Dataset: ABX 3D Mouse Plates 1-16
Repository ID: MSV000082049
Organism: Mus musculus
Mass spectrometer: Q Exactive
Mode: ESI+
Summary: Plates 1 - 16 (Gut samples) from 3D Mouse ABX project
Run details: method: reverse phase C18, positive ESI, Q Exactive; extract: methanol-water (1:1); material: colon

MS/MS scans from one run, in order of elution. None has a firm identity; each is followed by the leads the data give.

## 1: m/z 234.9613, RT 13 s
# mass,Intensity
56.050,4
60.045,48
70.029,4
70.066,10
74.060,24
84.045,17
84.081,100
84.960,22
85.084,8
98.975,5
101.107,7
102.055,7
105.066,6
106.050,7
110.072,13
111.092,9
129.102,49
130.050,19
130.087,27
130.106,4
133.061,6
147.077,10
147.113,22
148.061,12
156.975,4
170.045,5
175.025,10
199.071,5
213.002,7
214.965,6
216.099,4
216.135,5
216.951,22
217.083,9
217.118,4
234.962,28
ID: Likely inorganic or metal-containing ion. This scan alone may not settle the call.

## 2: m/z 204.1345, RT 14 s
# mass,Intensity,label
60.081,9,C3H10N+
70.065,19,C4H8N+
72.081,4,
84.045,4,C4H6NO+
84.081,100,C5H10N+
85.029,73,C4H5O2+
85.084,3,
88.087,9,C3H10N3+
101.107,5,C5H13N2+
110.071,4,
112.112,16,C7H14N+
116.071,11,C5H10NO2+
129.102,61,
129.139,17,C7H17N2+
130.050,5,C5H8NO3+
130.086,32,C6H12NO2+
141.102,8,C7H13N2O+
144.102,3,
145.050,7,
147.113,19,C6H15N2O2+
158.012,3,
158.129,6,C7H16N3O+
169.097,4,
186.124,6,C8H16N3O2+
187.108,12,C8H15N2O3+
199.990,3,
204.135,11,C8H18N3O3+ precursor
ID: [M+H]+ of C8H17N3O3; a weak lead is GK dipeptide, NCCCCC(NC(=O)CN)C(=O)O or something close to it.
Structure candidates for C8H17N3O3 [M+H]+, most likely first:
GK dipeptide, NCCCCC(NC(=O)CN)C(=O)O, p=0.56
not listed, p=0.44

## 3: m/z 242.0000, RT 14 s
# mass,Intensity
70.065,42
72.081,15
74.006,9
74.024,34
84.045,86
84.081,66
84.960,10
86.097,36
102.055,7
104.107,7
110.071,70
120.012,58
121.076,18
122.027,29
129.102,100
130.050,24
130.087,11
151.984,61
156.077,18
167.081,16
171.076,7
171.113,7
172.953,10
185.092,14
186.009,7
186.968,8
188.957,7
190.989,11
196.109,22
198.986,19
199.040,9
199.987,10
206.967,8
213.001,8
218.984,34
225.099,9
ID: Likely inorganic or metal-containing ion. This scan alone may not settle the call.

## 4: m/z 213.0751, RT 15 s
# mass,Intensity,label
70.066,37,C4H8N+
72.081,7,C4H10N+
83.061,3,
84.045,9,C4H6NO+
84.081,14,C5H10N+
86.097,6,C5H12N+
110.071,100,C5H8N3+
116.071,7,C5H10NO2+
122.071,4,C6H8N3+
130.050,3,
138.067,3,
156.077,15,C6H10N3O2+
156.975,8,
167.093,5,
174.986,5,
182.991,5,
189.055,3,
195.088,7,
196.048,6,C6H11KN3O2+
ID: [M+K]+ of C6H14N4O2; a weak lead is Arginine, NC(N)=NCCCC(N)C(=O)O or something close to it. Likely class: Carboxylic acids and derivatives.
Structure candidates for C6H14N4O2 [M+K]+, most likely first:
Arginine, NC(N)=NCCCC(N)C(=O)O, p=0.33
not listed, p=0.67

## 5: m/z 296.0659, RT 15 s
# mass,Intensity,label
86.097,17,C5H12N+
104.107,100,C5H14NO+ choline
236.993,28,C5H11KO6P+ from *CCOP(=O)([O-])OCC(O)CO
296.066,23,C8H20KNO6P+ precursor
ID: Likely Glycero-3-phosphocholine, C[N+](C)(C)CCOP(=O)([O-])OCC(O)CO (C8H20NO6P, [M+K]+).
Structure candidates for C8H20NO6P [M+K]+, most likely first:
Glycero-3-phosphocholine, C[N+](C)(C)CCOP(=O)([O-])OCC(O)CO, p=0.87
not listed, p=0.13

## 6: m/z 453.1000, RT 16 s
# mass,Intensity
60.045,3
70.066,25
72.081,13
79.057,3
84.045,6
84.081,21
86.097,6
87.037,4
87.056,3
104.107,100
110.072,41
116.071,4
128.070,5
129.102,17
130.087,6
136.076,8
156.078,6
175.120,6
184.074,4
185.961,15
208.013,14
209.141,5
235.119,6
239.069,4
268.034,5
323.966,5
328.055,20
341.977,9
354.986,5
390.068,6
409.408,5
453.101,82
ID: By mass alone: 136.076 C8H10NO+, 130.087 C6H12NO2+, 110.072 C5H8N3+, 104.107 C5H14NO+, 86.097 C5H12N+, 84.081 C5H10N+, 84.045 C4H6NO+, 72.081 C4H10N+, 70.066 C4H8N+. Possible markers: 110.072 (histidine immonium), 104.107 (choline), 84.081 (lysine or pipecolate immonium).

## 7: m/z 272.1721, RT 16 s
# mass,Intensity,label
60.056,13,
70.066,80,C4H8N+
72.081,13,C4H10N+
84.045,4,
84.081,15,C5H10N+
86.097,5,C5H12N+
110.071,16,C5H8N3+
111.075,4,
112.087,12,C5H10N3+
115.087,8,C5H11N2O+
116.071,14,C5H10NO2+
129.102,5,
130.087,4,C6H12NO2+
130.098,4,
140.082,11,C6H10N3O+
156.077,3,
157.109,5,C6H13N4O+
158.093,16,C6H12N3O2+
175.119,99,C6H15N4O2+
176.123,3,
184.012,5,
185.105,3,
195.113,4,C10H15N2O2+
201.124,5,C9H17N2O3+
213.124,4,C10H17N2O3+
254.162,8,C11H20N5O2+
255.145,12,C11H19N4O3+
272.172,100,C11H22N5O3+ precursor
ID: Likely formula C11H21N5O3 ([M+H]+, ion C11H22N5O3+). This scan alone may not settle the call.

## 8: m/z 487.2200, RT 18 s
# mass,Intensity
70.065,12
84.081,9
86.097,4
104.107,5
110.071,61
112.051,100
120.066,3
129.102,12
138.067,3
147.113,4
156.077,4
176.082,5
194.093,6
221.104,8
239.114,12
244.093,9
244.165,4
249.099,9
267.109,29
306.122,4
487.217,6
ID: By mass alone: 112.051 C4H6N3O+, 110.071 C5H8N3+, 84.081 C5H10N+, 70.065 C4H8N+. Possible markers: 110.071 (histidine immonium).

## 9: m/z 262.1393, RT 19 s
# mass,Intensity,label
70.065,7,C4H8N+
72.081,5,C4H10N+
84.045,11,C4H6NO+
84.081,100,C5H10N+
85.029,11,C4H5O2+
85.084,13,
86.097,51,C5H12N+
87.055,5,C3H7N2O+
87.100,14,
88.039,9,C3H6NO2+
101.107,6,C5H13N2+
110.071,5,C5H8N3+
128.071,7,C6H10NO2+
129.102,50,
130.050,13,C5H8NO3+
130.086,35,C6H12NO2+
130.106,10,
131.054,5,
131.090,7,
134.045,3,
136.040,4,
147.077,11,C5H11N2O3+
147.113,32,C6H15N2O2+
148.061,7,C5H10NO4+
148.080,7,
148.117,8,
157.098,3,
181.980,5,
185.056,5,C7H9N2O4+
199.990,6,
209.092,7,C10H13N2O3+
226.119,5,C10H16N3O3+
244.131,4,C10H18N3O4+
245.113,8,C10H17N2O5+
262.140,19,C10H20N3O5+ precursor
ID: [M+H]+ of C10H19N3O5; a weak lead is Alpha-Aspartyl-lysine, NCCCCC(NC(=O)C(N)CC(=O)O)C(=O)O or something close to it. Likely class: Carboxylic acids and derivatives.
Structure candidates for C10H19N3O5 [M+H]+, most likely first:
Alpha-Aspartyl-lysine, NCCCCC(NC(=O)C(N)CC(=O)O)C(=O)O, p=0.37
H-Lys-Asp-OH, NCCCCC(N)C(=O)NC(CC(=O)O)C(=O)O, p=0.05
not listed, p=0.58

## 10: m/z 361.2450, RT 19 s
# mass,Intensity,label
70.065,25,C4H8N+
72.081,78,C4H10N+
74.060,10,C3H8NO+
84.045,14,C4H6NO+
84.081,85,C5H10N+
86.097,53,C5H12N+
88.039,7,C3H6NO2+
97.028,8,C5H5O2+
101.071,16,C4H9N2O+
102.055,10,C4H8NO2+
110.071,10,C5H8N3+
116.071,9,C5H10NO2+
126.092,17,C7H12NO+
127.087,8,C6H11N2O+
129.102,100,
130.050,15,C5H8NO3+
130.086,57,C6H12NO2+
133.061,10,C4H9N2O3+
136.062,84,
143.118,9,C7H15N2O+
147.077,22,C5H11N2O3+
147.113,90,C6H15N2O2+
148.060,7,C5H10NO4+
152.057,7,
158.093,10,C6H12N3O2+
169.097,9,C8H13N2O2+
175.119,22,C6H15N4O2+
183.113,9,C9H15N2O2+
186.124,18,C8H16N3O2+
187.108,18,C8H15N2O3+
187.144,69,C9H19N2O2+
200.140,7,C9H18N3O2+
201.124,11,C9H17N2O3+
215.139,8,C10H19N2O3+
262.140,7,C10H20N3O5+
361.248,32,C16H33N4O5+ precursor
ID: [M+H]+ of C16H32N4O5; a weak lead is leucylthreonyllysine, CC(C)CC(N)C(=O)NC(C(=O)NC(CCCCN)C(=O)O)C(C)O or something close to it.

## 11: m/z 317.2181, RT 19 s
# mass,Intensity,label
60.045,5,C2H6NO+
70.065,40,C4H8N+
72.081,39,C4H10N+
75.056,8,C2H7N2O+
83.061,5,C4H7N2+
84.045,10,C4H6NO+
84.081,85,C5H10N+
86.097,72,C5H12N+
90.055,11,C3H8NO2+
101.071,8,C4H9N2O+
101.107,5,C5H13N2+
126.091,19,C7H12NO+
129.102,85,
130.050,18,C5H8NO3+
130.086,66,C6H12NO2+
133.061,10,C4H9N2O3+
143.118,100,C7H15N2O+
147.077,22,C5H11N2O3+
147.113,85,C6H15N2O2+
154.942,7,
157.134,7,C8H17N2O+
171.113,23,C8H15N2O2+
172.952,18,
182.129,13,C9H16N3O+
183.113,20,C9H15N2O2+
187.072,6,C7H11N2O4+
189.124,13,C8H17N2O3+
190.963,5,
196.953,7,
199.108,7,C9H15N2O3+
200.139,5,C9H18N3O2+
204.098,6,C7H14N3O4+
204.134,12,C8H18N3O3+
214.963,24,
299.171,5,
317.220,54,C14H29N4O4+ precursor
ID: [M+H]+ of C14H28N4O4; a weak lead is isoleucylglycyllysine, CCC(C)C(N)C(=O)NCC(=O)NC(CCCCN)C(=O)O or something close to it.
Structure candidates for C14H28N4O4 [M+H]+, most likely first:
leucylglycyllysine, CC(C)CC(N)C(=O)NCC(=O)NC(CCCCN)C(=O)O, p=0.09
isoleucylglycyllysine, CCC(C)C(N)C(=O)NCC(=O)NC(CCCCN)C(=O)O, p=0.07
glycylisoleucyllysine, CCC(C)C(NC(=O)CN)C(=O)NC(CCCCN)C(=O)O, p=0.04
not listed, p=0.80

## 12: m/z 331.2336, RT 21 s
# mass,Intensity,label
70.065,20,C4H8N+
72.081,18,C4H10N+
81.034,4,C5H5O+
84.045,15,C4H6NO+
84.081,49,C5H10N+
86.097,91,C5H12N+
101.071,9,C4H9N2O+
101.107,4,C5H13N2+
102.055,4,
110.071,4,
116.071,5,C5H10NO2+
126.092,7,C7H12NO+
129.102,57,
130.050,69,C5H8NO3+
130.086,30,C6H12NO2+
136.062,24,
143.118,5,C7H15N2O+
147.077,100,C5H11N2O3+
147.113,39,C6H15N2O2+
157.134,74,C8H17N2O+
158.138,3,
169.134,4,
171.149,5,C9H19N2O+
185.129,11,C9H17N2O2+
218.114,4,
218.150,3,
260.196,3,
331.236,25,C15H31N4O4+ precursor
ID: [M+H]+ of C15H30N4O4; a weak lead is alanylisoleucyllysine, CCC(C)C(NC(=O)C(C)N)C(=O)NC(CCCCN)C(=O)O or something close to it.
Structure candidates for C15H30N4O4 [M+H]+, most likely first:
alanylisoleucyllysine, CCC(C)C(NC(=O)C(C)N)C(=O)NC(CCCCN)C(=O)O, p=0.08
alanylleucyllysine, CC(C)CC(NC(=O)C(C)N)C(=O)NC(CCCCN)C(=O)O, p=0.06
not listed, p=0.86

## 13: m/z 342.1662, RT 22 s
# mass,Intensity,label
70.065,100,C4H8N+
84.081,4,C5H10N+
110.071,16,C5H8N3+
116.071,16,C5H10NO2+
129.102,8,
156.077,11,C6H10N3O2+
199.108,32,C9H15N2O3+
227.103,38,C10H15N2O4+
245.113,24,C10H17N2O5+
342.166,15,C15H24N3O6+ precursor
ID: Likely Pro-Glu-Pro, O=C(O)CCC(NC(=O)C1CCCN1)C(=O)N1CCCC1C(=O)O or a close isomer (C15H23N3O6, [M+H]+).
Structure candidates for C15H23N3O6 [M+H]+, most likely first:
Pro-Glu-Pro, O=C(O)CCC(NC(=O)C1CCCN1)C(=O)N1CCCC1C(=O)O, p=0.72
not listed, p=0.28

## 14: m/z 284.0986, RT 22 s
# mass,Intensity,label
70.065,100,C4H8N+
72.081,5,C4H10N+
84.081,5,C5H10N+
86.097,4,
110.071,32,C5H8N3+
116.071,49,C5H10NO2+
136.076,16,C8H10NO+
141.102,60,C7H13N2O+
152.057,77,C5H6N5O+
156.077,6,C6H10N3O2+
169.097,50,C8H13N2O2+
185.092,10,C8H13N2O3+
187.108,26,
213.124,5,
ID: [M+H]+ of C10H13N5O5; a weak lead is Guanosine, Nc1nc2c(ncn2C2OC(CO)C(O)C2O)c(=O)[nH]1 or something close to it. This scan alone may not settle the call.

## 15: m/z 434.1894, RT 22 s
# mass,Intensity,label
70.065,12,C4H8N+
72.081,37,C4H10N+
74.060,6,C3H8NO+
84.045,5,C4H6NO+
84.081,9,C5H10N+
86.097,11,C5H12N+
101.071,4,C4H9N2O+
102.055,4,C4H8NO2+
110.071,12,C5H8N3+
110.096,4,C7H12N+
112.039,5,C5H6NO2+
112.112,5,C7H14N+
127.033,4,C5H7N2S+
127.087,17,C6H11N2O+
129.102,6,
151.087,4,C8H11N2O+
159.059,4,C6H11N2OS+
169.097,43,C8H13N2O2+
173.129,7,C8H17N2O2+
183.113,6,C9H15N2O2+
201.070,26,
216.098,6,C8H14N3O4+
217.082,5,
235.058,4,
240.171,4,C12H22N3O2+
257.198,5,C12H25N4O2+
272.142,5,C12H22N3O2S+
286.065,7,C6H16N5O4S2+
306.130,7,C12H24N3O2S2+
323.157,12,C12H27N4O2S2+
332.069,4,
374.169,4,C15H28N5O2S2+
391.144,7,
392.178,4,C15H30N5O3S2+
416.178,7,C17H30N5O3S2+
434.189,100,C17H32N5O4S2+ precursor
ID: Likely formula C17H31N5O4S2 ([M+H]+, ion C17H32N5O4S2+).

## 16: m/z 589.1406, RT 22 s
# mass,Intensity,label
97.029,77,C5H5O2+
112.051,100,C4H6N3O+
152.057,28,C5H6N5O+
181.050,4,
226.082,3,
244.093,4,
ID: [M+H]+ of C19H25N8O12P; a weak lead is Nc1ccn(C2OC(COP(=O)(O)OC3C(CO)OC(n4cnc5c(=O)[nH]c(N)nc54)C3O)C(O)C2O)c(=O)n1 or something close to it. Likely class: Pyrimidine nucleotides.
Structure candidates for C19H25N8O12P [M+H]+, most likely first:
Nc1ccn(C2OC(COP(=O)(O)OC3C(CO)OC(n4cnc5c(=O)[nH]c(N)nc54)C3O)C(O)C2O)c(=O)n1, p=0.16
Nc1ccn(C2OC(CO)C(OP(=O)(O)OCC3OC(n4cnc5c(=O)[nH]c(N)nc54)C(O)C3O)C2O)c(=O)n1, p=0.06
N=c1ccn(C2OC(CO)C(O)C2OP(=O)(O)OCC2OC(n3cnc4c(O)nc(=N)[nH]c43)C(O)C2O)c(O)n1, p=0.03
not listed, p=0.75
